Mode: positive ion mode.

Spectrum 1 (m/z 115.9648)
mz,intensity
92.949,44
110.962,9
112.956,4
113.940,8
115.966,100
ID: Reads as inorganic or metal-containing ion. This scan alone may not settle the call. Eluted at 6.7 min.

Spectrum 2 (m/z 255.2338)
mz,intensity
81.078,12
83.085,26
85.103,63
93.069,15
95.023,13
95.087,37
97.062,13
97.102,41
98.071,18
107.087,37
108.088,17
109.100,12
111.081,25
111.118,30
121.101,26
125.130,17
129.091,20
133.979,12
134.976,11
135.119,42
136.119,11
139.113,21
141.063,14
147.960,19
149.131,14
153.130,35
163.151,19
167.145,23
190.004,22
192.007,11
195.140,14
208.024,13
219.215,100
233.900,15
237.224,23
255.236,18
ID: The ion is C16H31O2+. Eluted at 6.7 min.
Assigned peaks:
83.085 = C6H11+ (C10H20O2 lost)
85.103 = C6H13+ (C10H18O2 lost)
93.069 = C7H9+ (C9H22O2 lost)
95.087 = C7H11+ (C9H20O2 lost)
97.102 = C7H13+ (C9H18O2 lost)
107.087 = C8H11+ (C8H20O2 lost)
111.081 = C7H11O+ (C9H20O lost)
111.118 = C8H15+ (C8H16O2 lost)
121.101 = C9H13+ (C7H18O2 lost)
129.091 = C7H13O2+ (C9H18 lost)
135.119 = C10H15+ (C6H16O2 lost)
139.113 = C9H15O+ (C7H16O lost)
153.130 = C10H17O+ (C6H14O lost)
167.145 = C11H19O+ (C5H12O lost)
237.224 = C16H29O+ (H2O lost)
255.236 = C16H31O2+ precursor
Ranked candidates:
3-Hydroxyhexadecanoic acid, CCCCCCCCCCCCCC(O)CC(=O)O as [M+H-H2O]+ 6%
5-hexadecanolide, CCCCCCCCCCCC1CCCC(=O)O1 as [M+H]+ 5%
16-hydroxypalmitic acid, O=C(O)CCCCCCCCCCCCCCCO as [M+H-H2O]+ 3%
not listed 86%

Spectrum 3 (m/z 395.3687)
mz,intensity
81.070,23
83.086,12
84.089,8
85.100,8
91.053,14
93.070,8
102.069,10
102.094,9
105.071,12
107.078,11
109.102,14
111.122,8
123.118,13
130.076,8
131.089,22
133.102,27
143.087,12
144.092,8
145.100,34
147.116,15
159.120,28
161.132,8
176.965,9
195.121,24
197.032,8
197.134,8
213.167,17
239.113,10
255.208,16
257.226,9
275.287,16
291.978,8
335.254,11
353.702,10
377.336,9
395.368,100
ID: Tentative composition C29H47+. Eluted at 6.5 min.

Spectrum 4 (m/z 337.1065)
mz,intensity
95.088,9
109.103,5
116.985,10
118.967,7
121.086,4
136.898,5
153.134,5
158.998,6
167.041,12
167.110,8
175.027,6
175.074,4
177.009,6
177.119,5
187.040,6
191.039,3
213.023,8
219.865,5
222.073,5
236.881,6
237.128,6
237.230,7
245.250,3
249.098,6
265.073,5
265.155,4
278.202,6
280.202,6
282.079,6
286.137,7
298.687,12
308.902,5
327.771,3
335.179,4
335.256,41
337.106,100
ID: Tentative composition C18H18NaO5+. This ion alone may not settle the call. Eluted at 6.5 min.

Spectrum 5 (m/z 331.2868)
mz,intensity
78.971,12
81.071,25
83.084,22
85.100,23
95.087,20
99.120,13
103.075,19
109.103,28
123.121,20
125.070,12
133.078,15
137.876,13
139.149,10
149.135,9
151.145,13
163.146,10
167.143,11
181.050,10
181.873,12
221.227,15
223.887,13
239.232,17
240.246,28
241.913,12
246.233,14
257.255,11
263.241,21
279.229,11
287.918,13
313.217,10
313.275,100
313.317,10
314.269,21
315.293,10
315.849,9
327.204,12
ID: The ion is C19H39O4+. Eluted at 6.6 min.

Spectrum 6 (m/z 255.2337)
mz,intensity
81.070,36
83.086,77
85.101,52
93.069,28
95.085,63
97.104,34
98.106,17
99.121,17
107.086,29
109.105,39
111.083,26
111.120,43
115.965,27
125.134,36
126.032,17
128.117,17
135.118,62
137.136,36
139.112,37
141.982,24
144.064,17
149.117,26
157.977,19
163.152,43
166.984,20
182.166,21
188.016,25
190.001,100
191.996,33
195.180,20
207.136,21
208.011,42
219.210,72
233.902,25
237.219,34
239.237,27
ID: The ion is C16H31O2+. Much of the strong signal is not assigned to this ion. Eluted at 6.7 min.

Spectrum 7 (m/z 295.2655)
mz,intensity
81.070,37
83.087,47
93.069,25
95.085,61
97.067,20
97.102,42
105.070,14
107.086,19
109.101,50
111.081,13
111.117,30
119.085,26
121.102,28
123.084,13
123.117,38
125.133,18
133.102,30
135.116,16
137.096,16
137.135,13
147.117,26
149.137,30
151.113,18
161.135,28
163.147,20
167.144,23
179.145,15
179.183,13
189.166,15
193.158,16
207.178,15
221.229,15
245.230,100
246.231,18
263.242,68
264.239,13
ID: C19H35O2+; most likely C19H34O2 as [M+H]+. No structure assigned. Class: Fatty Acyls. Eluted at 6.5 min.
Assigned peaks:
81.070 = C6H9+
83.087 = C6H11+
95.085 = C7H11+
97.102 = C7H13+ (C12H22O2 lost)
105.070 = C8H9+ (C11H26O2 lost)
107.086 = C8H11+ (C11H24O2 lost)
109.101 = C8H13+ (C11H22O2 lost)
111.081 = C7H11O+ (C12H24O lost)
111.117 = C8H15+ (C11H20O2 lost)
119.085 = C9H11+ (C10H24O2 lost)
121.102 = C9H13+ (C10H22O2 lost)
123.117 = C9H15+ (C10H20O2 lost)
125.133 = C9H17+ (C10H18O2 lost)
133.102 = C10H13+ (C9H22O2 lost)
137.096 = C9H13O+ (C10H22O lost)
147.117 = C11H15+ (C8H20O2 lost)
151.113 = C10H15O+ (C9H20O lost)
167.144 = C11H19O+ (C8H16O lost)
179.145 = C12H19O+ (C7H16O lost)
221.229 = C16H29+ (C3H6O2 lost)
245.230 = C18H29+ (CH6O2 lost)

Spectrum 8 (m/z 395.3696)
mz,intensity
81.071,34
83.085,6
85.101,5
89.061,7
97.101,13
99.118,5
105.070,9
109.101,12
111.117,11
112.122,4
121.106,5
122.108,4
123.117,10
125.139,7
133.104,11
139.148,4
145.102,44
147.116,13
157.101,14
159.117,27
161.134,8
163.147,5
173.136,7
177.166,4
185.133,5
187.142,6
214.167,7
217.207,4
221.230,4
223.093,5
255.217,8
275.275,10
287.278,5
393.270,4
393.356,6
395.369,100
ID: Tentative composition C29H47+. Eluted at 6.6 min.
Assigned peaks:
81.071 = C6H9+
83.085 = C6H11+
85.101 = C6H13+
97.101 = C7H13+
99.118 = C7H15+
105.070 = C8H9+
111.117 = C8H15+
123.117 = C9H15+
139.148 = C10H19+
145.102 = C11H13+
159.117 = C12H15+
161.134 = C12H17+
177.166 = C13H21+
185.133 = C14H17+
275.275 = C20H35+ (C9H12 lost)
395.369 = C29H47+ precursor
Ranked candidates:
CCC(CCC(C)C1CCC2C3C=CC4=CC=CCC4(C)C3CCC12C)C(C)C as [M+H]+ 20%
Ikshusterol, CCC(CCC(C)C1CCC2C3C(O)C=C4CC(O)CCC4(C)C3CCC12C)C(C)C as [M+H-2H2O]+ 9%
not listed 71%

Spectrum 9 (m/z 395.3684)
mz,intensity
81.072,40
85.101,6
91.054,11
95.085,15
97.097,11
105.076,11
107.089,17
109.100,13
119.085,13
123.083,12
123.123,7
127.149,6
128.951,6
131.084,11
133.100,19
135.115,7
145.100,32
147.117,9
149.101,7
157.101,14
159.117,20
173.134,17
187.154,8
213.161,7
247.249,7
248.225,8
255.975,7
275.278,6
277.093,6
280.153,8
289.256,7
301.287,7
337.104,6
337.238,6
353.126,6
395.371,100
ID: Tentative composition C29H47+. Eluted at 6.7 min.

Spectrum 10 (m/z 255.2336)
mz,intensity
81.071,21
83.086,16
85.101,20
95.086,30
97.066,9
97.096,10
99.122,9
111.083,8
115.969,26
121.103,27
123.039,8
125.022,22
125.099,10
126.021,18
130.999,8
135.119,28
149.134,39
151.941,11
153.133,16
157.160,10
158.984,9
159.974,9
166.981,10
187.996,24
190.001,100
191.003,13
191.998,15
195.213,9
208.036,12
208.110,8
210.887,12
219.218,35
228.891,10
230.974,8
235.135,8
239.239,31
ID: Tentative composition C16H31O2+. Much of the strong signal is not assigned to this ion. Eluted at 6.6 min.

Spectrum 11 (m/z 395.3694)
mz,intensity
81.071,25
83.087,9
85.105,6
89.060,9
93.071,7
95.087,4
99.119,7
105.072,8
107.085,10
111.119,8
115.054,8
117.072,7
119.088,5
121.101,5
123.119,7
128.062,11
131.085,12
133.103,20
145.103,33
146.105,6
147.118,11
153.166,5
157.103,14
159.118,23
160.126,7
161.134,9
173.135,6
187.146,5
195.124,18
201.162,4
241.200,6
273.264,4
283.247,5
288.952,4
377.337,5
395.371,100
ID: C29H47+; most likely C29H50O2 as [M+H-2H2O]+. No structure assigned. Eluted at 6.5 min.
Assigned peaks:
81.071 = C6H9+
83.087 = C6H11+
93.071 = C7H9+
95.087 = C7H11+
105.072 = C8H9+
107.085 = C8H11+
111.119 = C8H15+
115.054 = C9H7+
117.072 = C9H9+
121.101 = C9H13+
123.119 = C9H15+
131.085 = C10H11+
133.103 = C10H13+
145.103 = C11H13+
147.118 = C11H15+
153.166 = C11H21+
157.103 = C12H13+
159.118 = C12H15+
161.134 = C12H17+
173.135 = C13H17+
395.371 = C29H47+ precursor

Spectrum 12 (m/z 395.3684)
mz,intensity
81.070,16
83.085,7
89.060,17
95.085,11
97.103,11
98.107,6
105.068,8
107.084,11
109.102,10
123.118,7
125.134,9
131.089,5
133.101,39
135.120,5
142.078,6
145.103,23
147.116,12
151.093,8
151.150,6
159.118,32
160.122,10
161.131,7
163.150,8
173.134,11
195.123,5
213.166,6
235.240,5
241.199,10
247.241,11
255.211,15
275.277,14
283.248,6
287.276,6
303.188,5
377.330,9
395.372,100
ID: Tentative composition C29H47+. Class: Steroids and steroid derivatives. Eluted at 6.5 min.
Assigned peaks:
81.070 = C6H9+
83.085 = C6H11+
95.085 = C7H11+
97.103 = C7H13+
109.102 = C8H13+
123.118 = C9H15+
125.134 = C9H17+
133.101 = C10H13+
145.103 = C11H13+
151.150 = C11H19+
159.118 = C12H15+
163.150 = C12H19+
173.134 = C13H17+
213.166 = C16H21+ (C13H26 lost)
255.211 = C19H27+ (C10H20 lost)
275.277 = C20H35+ (C9H12 lost)
287.276 = C21H35+ (C8H12 lost)
395.372 = C29H47+ precursor
Ranked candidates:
Ikshusterol, CCC(CCC(C)C1CCC2C3C(O)C=C4CC(O)CCC4(C)C3CCC12C)C(C)C as [M+H-2H2O]+ 15%
CCC(C=CC(C)C1CCC2C3CC=C4CC=CCC4(C)C3CCC12C)C(C)C as [M+H]+ 6%
CCC(C=CC(C)C1CCC2C3CC=C4C=CCCC4(C)C3CCC12C)C(C)C as [M+H]+ 5%
not listed 74%

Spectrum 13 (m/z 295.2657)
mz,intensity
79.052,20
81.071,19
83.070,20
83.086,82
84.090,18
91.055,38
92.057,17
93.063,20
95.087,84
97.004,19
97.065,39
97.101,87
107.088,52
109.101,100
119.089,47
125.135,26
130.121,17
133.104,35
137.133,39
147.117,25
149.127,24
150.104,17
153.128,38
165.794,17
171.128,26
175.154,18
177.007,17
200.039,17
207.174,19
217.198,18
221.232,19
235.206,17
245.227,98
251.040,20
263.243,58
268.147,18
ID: C19H35O2+; most likely C19H34O2 as [M+H]+. No structure assigned. Eluted at 6.5 min.
Assigned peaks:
81.071 = C6H9+
83.086 = C6H11+
91.055 = C7H7+
95.087 = C7H11+
97.065 = C6H9O+ (C13H26O lost)
97.101 = C7H13+ (C12H22O2 lost)
109.101 = C8H13+ (C11H22O2 lost)
125.135 = C9H17+ (C10H18O2 lost)
137.133 = C10H17+ (C9H18O2 lost)
147.117 = C11H15+ (C8H20O2 lost)
153.128 = C10H17O+ (C9H18O lost)
217.198 = C16H25+ (C3H10O2 lost)
235.206 = C16H27O+ (C3H8O lost)
245.227 = C18H29+ (CH6O2 lost)

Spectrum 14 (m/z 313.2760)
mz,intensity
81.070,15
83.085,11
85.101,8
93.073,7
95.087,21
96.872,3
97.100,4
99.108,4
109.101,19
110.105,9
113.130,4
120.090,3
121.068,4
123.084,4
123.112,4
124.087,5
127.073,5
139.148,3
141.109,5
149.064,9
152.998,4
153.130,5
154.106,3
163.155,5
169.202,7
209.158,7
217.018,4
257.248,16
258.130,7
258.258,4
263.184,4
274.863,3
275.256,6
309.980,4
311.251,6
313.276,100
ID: Tentative composition C19H37O3+. Eluted at 6.6 min.

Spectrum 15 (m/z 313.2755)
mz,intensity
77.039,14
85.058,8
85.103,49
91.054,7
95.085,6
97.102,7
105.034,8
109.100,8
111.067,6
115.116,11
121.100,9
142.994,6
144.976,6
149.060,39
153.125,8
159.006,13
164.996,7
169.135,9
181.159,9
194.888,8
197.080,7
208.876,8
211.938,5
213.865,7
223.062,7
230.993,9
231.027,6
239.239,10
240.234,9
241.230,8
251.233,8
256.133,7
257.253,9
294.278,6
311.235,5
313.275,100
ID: Tentative composition C19H37O3+. Eluted at 6.6 min.

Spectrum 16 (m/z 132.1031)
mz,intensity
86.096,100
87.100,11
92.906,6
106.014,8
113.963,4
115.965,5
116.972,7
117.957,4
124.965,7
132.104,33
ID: [M+H]+ of C6H13NO2; a weak lead is Leucine, CC(C)CC(N)C(=O)O or something close to it. Eluted at 6.6 min.
Assigned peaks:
86.096 = C5H12N+ (CH2O2 lost)
132.104 = C6H14NO2+ precursor
Ranked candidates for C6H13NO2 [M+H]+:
Leucine, CC(C)CC(N)C(=O)O 51%
Isoleucine, CCC(C)C(N)C(=O)O 7%
not listed 42%

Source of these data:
Organism: Homo sapiens
Mass spectrometer: maXis
Preparation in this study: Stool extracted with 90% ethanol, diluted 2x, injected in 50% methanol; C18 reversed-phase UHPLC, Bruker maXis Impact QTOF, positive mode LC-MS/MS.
Extract: 90% ethanol
Clinical group: rotavirus vaccine responder
Cesarean delivery: Yes
Treatment: antibiotic use: <6 months
Material: stool
Study: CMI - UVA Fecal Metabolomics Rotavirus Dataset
Tags: CMI, GNPS, Fecal, Metabolomics
